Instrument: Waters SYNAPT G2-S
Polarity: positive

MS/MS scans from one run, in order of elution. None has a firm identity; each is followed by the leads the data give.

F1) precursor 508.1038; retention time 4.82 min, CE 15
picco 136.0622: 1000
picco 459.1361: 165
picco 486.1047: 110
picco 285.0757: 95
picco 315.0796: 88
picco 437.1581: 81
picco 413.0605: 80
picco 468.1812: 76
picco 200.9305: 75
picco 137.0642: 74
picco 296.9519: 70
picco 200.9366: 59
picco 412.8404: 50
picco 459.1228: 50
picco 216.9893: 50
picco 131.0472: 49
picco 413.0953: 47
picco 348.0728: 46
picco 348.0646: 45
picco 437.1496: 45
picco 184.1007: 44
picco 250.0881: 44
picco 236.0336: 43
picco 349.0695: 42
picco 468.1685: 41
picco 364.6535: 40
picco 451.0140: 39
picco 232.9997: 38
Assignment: Likely multiply charged ion. This ion alone may not settle the call. (p = 0.90)

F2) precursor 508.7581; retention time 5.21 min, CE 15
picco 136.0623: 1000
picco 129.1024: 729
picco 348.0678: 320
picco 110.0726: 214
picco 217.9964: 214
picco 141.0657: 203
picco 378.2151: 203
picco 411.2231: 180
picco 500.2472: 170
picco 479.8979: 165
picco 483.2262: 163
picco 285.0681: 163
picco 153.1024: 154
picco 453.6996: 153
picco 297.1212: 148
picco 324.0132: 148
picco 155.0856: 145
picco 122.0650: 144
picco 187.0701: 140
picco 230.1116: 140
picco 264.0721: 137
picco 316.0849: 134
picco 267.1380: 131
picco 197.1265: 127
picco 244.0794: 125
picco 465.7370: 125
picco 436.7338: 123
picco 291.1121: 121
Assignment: Small ions: 155.0856 C12H11+, 141.0657 C6H9N2O2+. No confident formula. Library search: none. The spectrum may be mixed.

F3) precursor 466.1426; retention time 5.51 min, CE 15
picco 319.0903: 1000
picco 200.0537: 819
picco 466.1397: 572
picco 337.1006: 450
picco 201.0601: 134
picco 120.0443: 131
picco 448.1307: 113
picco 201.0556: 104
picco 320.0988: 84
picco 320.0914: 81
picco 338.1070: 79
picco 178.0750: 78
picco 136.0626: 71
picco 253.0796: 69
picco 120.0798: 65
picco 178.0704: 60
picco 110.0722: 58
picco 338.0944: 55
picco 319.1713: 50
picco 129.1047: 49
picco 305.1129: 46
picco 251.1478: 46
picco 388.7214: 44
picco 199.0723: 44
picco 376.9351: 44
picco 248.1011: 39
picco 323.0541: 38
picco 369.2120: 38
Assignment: No confident formula. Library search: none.

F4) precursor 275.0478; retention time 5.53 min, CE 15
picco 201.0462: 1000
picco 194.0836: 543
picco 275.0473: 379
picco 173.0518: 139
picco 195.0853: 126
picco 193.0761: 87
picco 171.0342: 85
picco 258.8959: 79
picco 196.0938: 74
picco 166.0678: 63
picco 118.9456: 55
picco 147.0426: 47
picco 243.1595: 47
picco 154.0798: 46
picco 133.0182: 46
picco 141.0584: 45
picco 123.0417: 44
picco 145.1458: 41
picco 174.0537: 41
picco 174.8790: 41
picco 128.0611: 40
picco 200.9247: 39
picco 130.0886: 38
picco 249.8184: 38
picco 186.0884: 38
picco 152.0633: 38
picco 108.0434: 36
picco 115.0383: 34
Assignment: Ion formula probably C13H11N2O3S+.

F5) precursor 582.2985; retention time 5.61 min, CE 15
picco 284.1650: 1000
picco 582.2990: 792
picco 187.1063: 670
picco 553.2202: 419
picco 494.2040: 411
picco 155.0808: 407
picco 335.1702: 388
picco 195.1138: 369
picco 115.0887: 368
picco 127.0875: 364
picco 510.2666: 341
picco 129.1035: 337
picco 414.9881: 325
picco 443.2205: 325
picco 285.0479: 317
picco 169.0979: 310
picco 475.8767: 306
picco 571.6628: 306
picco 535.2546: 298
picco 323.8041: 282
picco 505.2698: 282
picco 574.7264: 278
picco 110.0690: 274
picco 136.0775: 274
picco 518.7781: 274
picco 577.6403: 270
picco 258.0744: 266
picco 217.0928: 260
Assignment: Small ions: 127.0875 C6H11N2O+. No confident formula. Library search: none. The spectrum may be mixed.

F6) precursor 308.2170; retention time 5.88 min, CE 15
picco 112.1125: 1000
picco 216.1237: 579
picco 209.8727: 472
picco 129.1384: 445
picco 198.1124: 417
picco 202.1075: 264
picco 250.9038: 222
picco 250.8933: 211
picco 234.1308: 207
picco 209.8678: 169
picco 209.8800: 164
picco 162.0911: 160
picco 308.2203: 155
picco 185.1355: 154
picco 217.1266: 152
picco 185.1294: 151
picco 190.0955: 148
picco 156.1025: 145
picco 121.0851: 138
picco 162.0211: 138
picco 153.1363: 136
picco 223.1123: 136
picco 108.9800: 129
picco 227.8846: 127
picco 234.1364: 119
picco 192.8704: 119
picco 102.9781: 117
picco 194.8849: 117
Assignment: Small ions: 129.1384 C7H17N2+, 112.1125 C7H14N+. No confident formula. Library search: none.

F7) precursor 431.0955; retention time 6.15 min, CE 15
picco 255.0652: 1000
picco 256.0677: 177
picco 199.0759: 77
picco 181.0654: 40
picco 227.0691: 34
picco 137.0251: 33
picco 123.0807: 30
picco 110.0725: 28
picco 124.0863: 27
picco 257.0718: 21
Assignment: [M+H]+ of C21H18O10; a weak lead is daidzein-7-o-glucuronide, O=C(O)C1OC(Oc2ccc3c(=O)c(-c4ccc(O)cc4)coc3c2)C(O)C(O)C1O or something close to it. Likely class: Isoflavonoids. (p = 0.51).
Peaks:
- 199.0759 = C13H11O2+
- 255.0652 = C15H11O4+
Candidates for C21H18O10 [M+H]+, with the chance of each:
- 0.30 daidzein-7-o-glucuronide, O=C(O)C1OC(Oc2ccc3c(=O)c(-c4ccc(O)cc4)coc3c2)C(O)C(O)C1O
- 0.06 Daidzein 4'-O-glucuronide, O=C(O)C1OC(Oc2ccc(-c3coc4cc(O)ccc4c3=O)cc2)C(O)C(O)C1O
- 0.64 not listed

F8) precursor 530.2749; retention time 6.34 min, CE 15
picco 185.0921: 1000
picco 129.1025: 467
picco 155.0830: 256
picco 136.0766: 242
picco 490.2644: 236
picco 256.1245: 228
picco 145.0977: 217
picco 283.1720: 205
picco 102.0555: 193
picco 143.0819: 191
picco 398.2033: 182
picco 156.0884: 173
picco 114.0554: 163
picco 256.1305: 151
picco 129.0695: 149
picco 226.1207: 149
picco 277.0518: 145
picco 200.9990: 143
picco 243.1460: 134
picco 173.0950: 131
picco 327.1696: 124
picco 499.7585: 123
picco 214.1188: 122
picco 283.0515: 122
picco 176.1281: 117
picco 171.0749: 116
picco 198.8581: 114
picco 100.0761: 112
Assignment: Small ions: 145.0977 C6H13N2O2+, 143.0819 C6H11N2O2+, 136.0766 C8H10NO+, 129.1025 C6H13N2O+, 129.0695 C10H9+, 114.0554 C5H8NO2+, 102.0555 C4H8NO2+, 100.0761 C5H10NO+. Often a marker: 136.0766 (tyrosine immonium); isomers are possible. No confident formula. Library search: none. The spectrum may be mixed.

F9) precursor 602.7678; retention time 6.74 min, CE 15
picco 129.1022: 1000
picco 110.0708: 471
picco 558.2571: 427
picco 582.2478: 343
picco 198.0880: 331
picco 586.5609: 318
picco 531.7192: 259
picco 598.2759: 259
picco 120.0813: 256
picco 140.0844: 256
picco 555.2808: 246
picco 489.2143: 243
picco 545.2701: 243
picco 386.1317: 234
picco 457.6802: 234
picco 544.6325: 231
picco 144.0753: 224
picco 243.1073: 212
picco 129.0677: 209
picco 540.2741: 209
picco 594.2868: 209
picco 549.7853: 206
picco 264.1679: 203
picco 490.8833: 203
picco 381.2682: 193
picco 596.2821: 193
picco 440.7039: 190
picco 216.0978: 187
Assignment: Small ions: 120.0813 C8H10N+, 110.0708 C5H8N3+. Often a marker: 120.0813 (phenylalanine immonium), 110.0708 (histidine immonium); isomers are possible. No confident formula. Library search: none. The spectrum may be mixed.

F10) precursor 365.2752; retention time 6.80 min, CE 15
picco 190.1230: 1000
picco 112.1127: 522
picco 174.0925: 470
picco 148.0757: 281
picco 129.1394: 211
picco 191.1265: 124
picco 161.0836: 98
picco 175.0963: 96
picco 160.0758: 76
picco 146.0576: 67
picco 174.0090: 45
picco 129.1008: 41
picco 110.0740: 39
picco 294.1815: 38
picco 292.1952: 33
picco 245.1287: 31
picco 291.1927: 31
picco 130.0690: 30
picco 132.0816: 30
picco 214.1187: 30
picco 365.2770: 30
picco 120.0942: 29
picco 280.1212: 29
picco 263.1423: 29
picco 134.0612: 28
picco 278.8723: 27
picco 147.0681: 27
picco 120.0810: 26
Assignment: Small ions: 129.1394 C7H17N2+, 112.1127 C7H14N+. No confident formula. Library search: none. The spectrum may be mixed.

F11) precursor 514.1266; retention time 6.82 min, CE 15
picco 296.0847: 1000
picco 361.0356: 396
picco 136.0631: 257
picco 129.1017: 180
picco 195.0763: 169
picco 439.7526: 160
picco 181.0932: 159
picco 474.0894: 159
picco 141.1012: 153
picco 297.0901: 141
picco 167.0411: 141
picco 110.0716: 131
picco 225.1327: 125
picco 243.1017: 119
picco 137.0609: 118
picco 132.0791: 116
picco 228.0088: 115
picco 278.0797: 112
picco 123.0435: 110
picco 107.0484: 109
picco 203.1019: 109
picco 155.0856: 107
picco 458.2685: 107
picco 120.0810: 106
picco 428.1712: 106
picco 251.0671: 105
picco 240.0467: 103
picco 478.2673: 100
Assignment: Small ions: 155.0856 C12H11+, 120.0810 C8H10N+. No confident formula. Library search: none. The spectrum may be mixed.

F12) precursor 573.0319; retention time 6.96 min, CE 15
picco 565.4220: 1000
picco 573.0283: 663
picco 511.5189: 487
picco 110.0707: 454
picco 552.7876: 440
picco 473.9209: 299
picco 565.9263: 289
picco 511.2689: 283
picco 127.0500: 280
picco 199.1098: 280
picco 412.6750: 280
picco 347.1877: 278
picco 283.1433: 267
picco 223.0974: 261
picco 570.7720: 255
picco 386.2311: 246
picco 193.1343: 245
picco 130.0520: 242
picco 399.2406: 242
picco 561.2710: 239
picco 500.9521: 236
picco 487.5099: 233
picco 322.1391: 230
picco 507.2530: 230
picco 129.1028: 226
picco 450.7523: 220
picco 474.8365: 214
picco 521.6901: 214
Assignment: Small ions: 129.1028 C6H13N2O+, 127.0500 C5H7N2O2+, 110.0707 C5H8N3+. Often a marker: 110.0707 (histidine immonium); isomers are possible. No confident formula. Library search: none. The spectrum may be mixed.

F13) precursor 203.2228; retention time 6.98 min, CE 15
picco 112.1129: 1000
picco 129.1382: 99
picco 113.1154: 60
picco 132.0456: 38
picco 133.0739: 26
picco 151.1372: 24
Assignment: Ion formula probably C10H27N4+. Much of the strong signal is not assigned to this ion.

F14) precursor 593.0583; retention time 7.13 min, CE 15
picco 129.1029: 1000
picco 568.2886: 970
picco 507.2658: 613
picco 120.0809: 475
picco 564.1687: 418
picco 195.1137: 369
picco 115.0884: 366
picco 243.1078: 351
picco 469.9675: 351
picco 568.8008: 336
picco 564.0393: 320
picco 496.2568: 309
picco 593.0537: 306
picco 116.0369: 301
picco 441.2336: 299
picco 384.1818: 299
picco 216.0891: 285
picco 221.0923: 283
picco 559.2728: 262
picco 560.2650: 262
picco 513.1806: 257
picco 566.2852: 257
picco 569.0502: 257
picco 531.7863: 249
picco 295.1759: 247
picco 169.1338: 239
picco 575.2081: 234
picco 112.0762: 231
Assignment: Small ions: 129.1029 C6H13N2O+, 120.0809 C8H10N+, 112.0762 C6H10NO+. Often a marker: 120.0809 (phenylalanine immonium); isomers are possible. No confident formula. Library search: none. The spectrum may be mixed.

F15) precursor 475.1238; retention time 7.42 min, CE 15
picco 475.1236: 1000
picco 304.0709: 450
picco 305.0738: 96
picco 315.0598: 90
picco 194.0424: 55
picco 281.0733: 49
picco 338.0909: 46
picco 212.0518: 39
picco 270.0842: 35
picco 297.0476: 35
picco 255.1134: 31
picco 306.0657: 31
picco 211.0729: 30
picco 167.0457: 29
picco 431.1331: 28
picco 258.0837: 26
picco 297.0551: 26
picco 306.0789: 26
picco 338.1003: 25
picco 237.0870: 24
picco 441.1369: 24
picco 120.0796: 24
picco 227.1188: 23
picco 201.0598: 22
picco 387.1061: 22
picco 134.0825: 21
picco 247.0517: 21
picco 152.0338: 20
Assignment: No confident formula. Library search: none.

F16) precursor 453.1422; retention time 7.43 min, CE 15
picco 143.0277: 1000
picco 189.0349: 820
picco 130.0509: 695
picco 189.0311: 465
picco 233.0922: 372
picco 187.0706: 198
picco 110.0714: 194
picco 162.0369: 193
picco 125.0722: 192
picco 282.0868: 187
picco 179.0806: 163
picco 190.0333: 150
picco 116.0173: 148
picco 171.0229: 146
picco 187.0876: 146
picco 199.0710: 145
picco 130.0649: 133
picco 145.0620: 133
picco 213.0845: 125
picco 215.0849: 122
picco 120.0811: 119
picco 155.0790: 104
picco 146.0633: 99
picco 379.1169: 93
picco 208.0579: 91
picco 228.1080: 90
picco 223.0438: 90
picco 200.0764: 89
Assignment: Small ions: 130.0649 C9H8N+, 130.0509 C5H8NO3+, 120.0811 C8H10N+, 110.0714 C5H8N3+. Often a marker: 110.0714 (histidine immonium); isomers are possible. No confident formula. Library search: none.

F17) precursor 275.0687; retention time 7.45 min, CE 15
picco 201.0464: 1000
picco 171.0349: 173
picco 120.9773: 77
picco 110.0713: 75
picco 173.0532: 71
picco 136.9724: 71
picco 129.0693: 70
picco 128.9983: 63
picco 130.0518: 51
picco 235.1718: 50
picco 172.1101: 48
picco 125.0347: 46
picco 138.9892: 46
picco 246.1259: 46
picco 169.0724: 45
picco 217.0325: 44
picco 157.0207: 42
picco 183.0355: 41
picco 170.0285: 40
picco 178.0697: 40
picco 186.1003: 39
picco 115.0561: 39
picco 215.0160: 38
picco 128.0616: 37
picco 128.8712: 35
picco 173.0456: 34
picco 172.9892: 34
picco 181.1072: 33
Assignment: Ion formula probably C10H15N2O5S+. This scan alone may not settle the call. (p = 0.78).
Peaks:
- 125.0347 = C5H5N2O2+
- 129.0693 = C10H9+
- 171.0349 = C7H9NO2S+•
- 201.0464 = C8H11NO3S+•

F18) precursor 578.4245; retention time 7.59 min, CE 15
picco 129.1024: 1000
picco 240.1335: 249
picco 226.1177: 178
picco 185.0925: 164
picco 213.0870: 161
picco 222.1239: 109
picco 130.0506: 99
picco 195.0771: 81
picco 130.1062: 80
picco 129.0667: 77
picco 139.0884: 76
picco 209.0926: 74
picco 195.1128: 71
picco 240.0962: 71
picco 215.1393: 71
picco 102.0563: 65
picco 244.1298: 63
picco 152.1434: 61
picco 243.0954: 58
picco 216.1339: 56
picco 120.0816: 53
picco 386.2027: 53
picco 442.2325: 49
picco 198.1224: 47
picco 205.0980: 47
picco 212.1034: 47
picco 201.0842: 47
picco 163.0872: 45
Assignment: Small ions: 152.1434 C10H18N+, 130.0506 C5H8NO3+, 120.0816 C8H10N+. No confident formula. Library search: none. The spectrum may be mixed.

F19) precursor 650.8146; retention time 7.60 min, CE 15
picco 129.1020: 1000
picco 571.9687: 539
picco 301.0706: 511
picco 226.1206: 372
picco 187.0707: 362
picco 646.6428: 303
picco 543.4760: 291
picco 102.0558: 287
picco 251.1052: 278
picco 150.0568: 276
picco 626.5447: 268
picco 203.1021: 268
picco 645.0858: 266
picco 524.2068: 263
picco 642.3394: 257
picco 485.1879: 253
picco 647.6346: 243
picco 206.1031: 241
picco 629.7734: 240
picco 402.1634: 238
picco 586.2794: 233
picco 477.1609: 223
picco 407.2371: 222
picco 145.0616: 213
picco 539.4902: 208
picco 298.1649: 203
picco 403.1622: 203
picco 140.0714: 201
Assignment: Small ions: 140.0714 C7H10NO2+, 102.0558 C4H8NO2+. No confident formula. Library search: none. The spectrum may be mixed.
